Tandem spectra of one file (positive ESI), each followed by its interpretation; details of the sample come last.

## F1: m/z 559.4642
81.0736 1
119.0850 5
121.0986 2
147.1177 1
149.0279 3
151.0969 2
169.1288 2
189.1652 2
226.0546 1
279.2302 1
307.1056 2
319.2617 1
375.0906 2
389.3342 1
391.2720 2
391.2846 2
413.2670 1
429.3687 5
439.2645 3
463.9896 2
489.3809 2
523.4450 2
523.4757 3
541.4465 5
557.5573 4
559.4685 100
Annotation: Ion formula probably C36H63O4+. A better scan would help confirm this. tR 244 s.

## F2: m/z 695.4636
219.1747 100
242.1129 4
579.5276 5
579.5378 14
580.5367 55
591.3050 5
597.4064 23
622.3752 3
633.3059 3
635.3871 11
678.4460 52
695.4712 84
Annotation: Ion formula probably C40H63N4O6+. Estimated probability 0.67. tR 247 s.
Peak assignments: 219.1747 = C15H23O+ | 597.4064 = C39H53N2O3+ (CH10N2O3 lost) | 635.3871 = C37H53N3O6+• | 678.4460 = C40H60N3O6+ (NH3 lost) | 695.4712 = C40H63N4O6+ (precursor)

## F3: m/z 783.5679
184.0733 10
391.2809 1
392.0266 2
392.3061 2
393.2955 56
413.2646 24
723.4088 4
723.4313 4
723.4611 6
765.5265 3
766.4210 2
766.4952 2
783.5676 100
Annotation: Likely formula C46H80O8 ([M+Na]+, ion C46H80NaO8+). Estimated probability 0.80. tR 257 s.
Peak assignments: 184.0733 = C9H12O4+• | 393.2955 = C22H42NaO4+ | 783.5676 = C46H80NaO8+ (precursor)

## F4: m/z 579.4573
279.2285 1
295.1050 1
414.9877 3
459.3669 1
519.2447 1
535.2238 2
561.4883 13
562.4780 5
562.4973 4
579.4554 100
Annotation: Ion formula probably C33H64NaO6+. This ion alone may not settle the call. tR 261 s.

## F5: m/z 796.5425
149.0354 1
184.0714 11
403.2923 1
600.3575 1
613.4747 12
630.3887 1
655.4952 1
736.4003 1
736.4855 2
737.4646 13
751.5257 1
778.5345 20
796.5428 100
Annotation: Tentatively the lipid PC 34:2;O (C42H80NO9P, [M+Na]+). This ion alone may not settle the call. Estimated probability 0.69. tR 262 s.
Peak assignments: 403.2923 = C20H45NaO4P+ | 655.4952 = C41H67O6+ | 736.4855 = C39H72NNaO8P+ (C3H8O lost) | 751.5257 = C41H77NaO8P+ (CH3NO lost) | 778.5345 = C42H78NNaO8P+ (H2O lost) | 796.5428 = C42H80NNaO9P+ (precursor)

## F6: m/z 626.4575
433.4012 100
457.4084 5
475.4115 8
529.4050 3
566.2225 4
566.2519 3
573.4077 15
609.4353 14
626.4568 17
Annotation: Likely formula C35H60O8 ([M+NH4]+, ion C35H64NO8+). Estimated probability 0.81. tR 284 s.
Ranked candidates for C35H60O8 [M+NH4]+: CCCCCCCCCCCCCCCCCCCCCCCc1cc(O)cc(OC2OC(C(=O)O)C(O)C(O)C2O)c1 (in silico), p=0.14 | CCCCCCCCCCCCCCCCCCCCCc1cc(OC)c(C)c(OC2OC(C(=O)O)C(O)C(O)C2O)c1 (in silico), p=0.03 | none of these, p=0.83
Peak assignments: 433.4012 = C29H53O2+ | 475.4115 = C31H55O3+ | 609.4353 = C35H61O8+ (NH3 lost) | 626.4568 = C35H64NO8+ (precursor)

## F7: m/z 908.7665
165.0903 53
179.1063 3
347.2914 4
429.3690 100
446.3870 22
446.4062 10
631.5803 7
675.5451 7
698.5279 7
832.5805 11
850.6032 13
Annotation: Ion formula probably C58H102NO6+. Estimated probability 0.71. tR 309 s.
Ranked candidates for C58H98O6 [M+NH4]+: Cc1c(C)c2c(c(C)c1O)CC(OOC1Cc3c(C)c(O)c(C)c(C)c3OC1(C)CCCC(C)CCCC(C)CCCC(C)C)C(C)(CCCC(C)CCCC(C)CCCC(C)C)O2, p=0.45 | none of these, p=0.55
Peak assignments: 165.0903 = C10H13O2+ | 429.3690 = C29H49O2+ | 446.3870 = C33H50+• | 631.5803 = C45H75O+

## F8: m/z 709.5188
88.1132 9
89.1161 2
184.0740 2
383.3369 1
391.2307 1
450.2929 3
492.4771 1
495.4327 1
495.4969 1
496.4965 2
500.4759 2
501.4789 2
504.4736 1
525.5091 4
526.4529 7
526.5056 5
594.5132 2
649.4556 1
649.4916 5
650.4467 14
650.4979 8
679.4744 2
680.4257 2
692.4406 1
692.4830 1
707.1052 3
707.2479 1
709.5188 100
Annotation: Tentatively the lipid SM 33:2;O2 (C38H75N2O6P, [M+Na]+). This ion alone may not settle the call. Estimated probability 0.59. tR 314 s.
Peak assignments: 383.3369 = C24H44N2Na+ | 391.2307 = C16H37N2NaO5P+ | 450.2929 = C20H46NNaO6P+ | 500.4759 = C32H63NNaO+ | 649.4556 = C36H67NaO6P+ (C2H8N2 lost) | 649.4916 = C37H71NaO5P+ (CH4N2O lost) | 650.4467 = C35H66NNaO6P+ (C3H9N lost) | 679.4744 = C36H69N2NaO6P+ (C2H6 lost) | 709.5188 = C38H75N2NaO6P+ (precursor)

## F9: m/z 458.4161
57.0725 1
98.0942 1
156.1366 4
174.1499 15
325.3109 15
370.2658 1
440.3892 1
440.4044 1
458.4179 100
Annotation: The ion is C27H56NO4+. A better scan would help confirm this. tR 317 s.

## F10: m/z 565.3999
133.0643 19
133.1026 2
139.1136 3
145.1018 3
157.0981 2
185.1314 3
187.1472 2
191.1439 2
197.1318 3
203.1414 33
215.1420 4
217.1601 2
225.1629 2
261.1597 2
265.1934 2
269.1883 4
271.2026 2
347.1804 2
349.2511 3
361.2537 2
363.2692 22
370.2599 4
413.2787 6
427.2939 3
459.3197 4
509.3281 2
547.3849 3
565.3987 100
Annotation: [M+H]+ of C40H52O2; probably Canthaxanthin (Euglenanone), CC(C=CC=C(C)C=CC1=C(C)C(=O)CCC1(C)C)=CC=CC=C(C)C=CC=C(C)C=CC1=C(C)C(=O)CCC1(C)C or a near isomer. Estimated probability 0.88. tR 320 s.
Ranked candidates for C40H52O2 [M+H]+: Canthaxanthin (Euglenanone), CC(C=CC=C(C)C=CC1=C(C)C(=O)CCC1(C)C)=CC=CC=C(C)C=CC=C(C)C=CC1=C(C)C(=O)CCC1(C)C, p=0.41 | CC(C=CC=C(C)C=CC1=C(C)CC(=O)CC1(C)C)=CC=CC=C(C)C=CC=C(C)C=CC1=C(C)CC(=O)CC1(C)C, p=0.20 | CC(C=CC=C(C)C=CC1=C(C)C(=O)CCC1(C)C)=CC=CC=C(C)C=CC=C(C)C=CC1=C(C)CCC(=O)C1(C)C, p=0.06 | CC(=O)C1=C(C=CC(C)=CC=CC(C)=CC=CC=C(C)C=CC=C(C)C=CC2=C(C(C)=O)CCC2(C)C)C(C)(C)CC1, p=0.06 | CC(C=CC=C(C)C=CC1=CC(=O)C(C)CC1(C)C)=CC=CC=C(C)C=CC=C(C)C=CC1=C(C)C(=O)CCC1(C)C, p=0.06 | none of these, p=0.21
Peak assignments: 133.0643 = C9H9O+ | 145.1018 = C11H13+ | 185.1314 = C14H17+ | 187.1472 = C14H19+ | 191.1439 = C13H19O+ | 197.1318 = C15H17+ | 203.1414 = C14H19O+ | 215.1420 = C15H19O+ | 225.1629 = C17H21+ | 265.1934 = C20H25+ | 269.1883 = C19H25O+ | 349.2511 = C25H33O+ | 361.2537 = C26H33O+ | 363.2692 = C26H35O+ | 565.3987 = C40H53O2+ (precursor)

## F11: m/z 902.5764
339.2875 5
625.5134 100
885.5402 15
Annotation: Likely the lipid PI 38:5 (C47H81O13P, [M+NH4]+). A better scan would help confirm this. Estimated probability 0.72. tR 324 s.
Peak assignments: 339.2875 = C21H39O3+ | 885.5402 = C47H82O13P+ (NH3 lost)

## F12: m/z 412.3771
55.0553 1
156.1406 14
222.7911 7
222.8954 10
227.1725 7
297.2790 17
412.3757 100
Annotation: Ion formula probably C25H50NO3+. A better scan would help confirm this. tR 340 s.

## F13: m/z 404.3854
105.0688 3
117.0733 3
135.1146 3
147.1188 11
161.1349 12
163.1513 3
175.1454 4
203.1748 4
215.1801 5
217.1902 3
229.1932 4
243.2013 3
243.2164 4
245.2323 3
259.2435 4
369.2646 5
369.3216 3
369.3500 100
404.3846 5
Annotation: The ion is C27H50NO+. A better scan would help confirm this. Estimated probability 0.91. tR 365 s.
Peak assignments: 215.1801 = C16H23+ | 369.3500 = C27H45+ (H2O + NH3 lost) | 404.3846 = C27H50NO+ (precursor)

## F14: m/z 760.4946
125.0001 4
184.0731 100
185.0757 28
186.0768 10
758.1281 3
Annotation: Ion formula probably C40H77KNNaO6P+. This ion alone may not settle the call. Estimated probability 0.83. tR 373 s.

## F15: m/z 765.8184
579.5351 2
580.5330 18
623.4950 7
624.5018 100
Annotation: Ion formula probably C51H106NO2+. The selected precursor is its M+1 isotope peak. tR 377 s.

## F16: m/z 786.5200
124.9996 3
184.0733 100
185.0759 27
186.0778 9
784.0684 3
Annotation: Ion formula probably C40H78NNaO10P+. This ion alone may not settle the call. Estimated probability 0.67. tR 387 s.

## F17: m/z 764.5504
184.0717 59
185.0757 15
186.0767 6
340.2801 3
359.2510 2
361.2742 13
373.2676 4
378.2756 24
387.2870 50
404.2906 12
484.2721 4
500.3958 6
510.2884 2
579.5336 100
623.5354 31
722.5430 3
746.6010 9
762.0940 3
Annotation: Ion formula probably C44H79NO7P+. A better scan would help confirm this. Estimated probability 0.73. tR 425 s.
Peak assignments: 184.0717 = C5H15NO4P+ | 361.2742 = C23H37O3+ | 387.2870 = C25H39O3+ | 404.2906 = C21H43NO4P+ | 579.5336 = C37H71O4+

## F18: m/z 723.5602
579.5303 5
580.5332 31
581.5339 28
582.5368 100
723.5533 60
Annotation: Candidate ion formulas, none certain: C38H80N2O8P+, score 0.13. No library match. tR 440 s.

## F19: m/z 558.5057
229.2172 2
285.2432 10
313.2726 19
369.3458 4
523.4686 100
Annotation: Ion formula probably C33H68NO5+. tR 447 s.
Peak assignments: 285.2432 = C17H33O3+ | 313.2726 = C19H37O3+ | 523.4686 = C33H63O4+ (H2O + NH3 lost)

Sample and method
Species: Homo sapiens
Clinical group: control
Material: plasma
Study: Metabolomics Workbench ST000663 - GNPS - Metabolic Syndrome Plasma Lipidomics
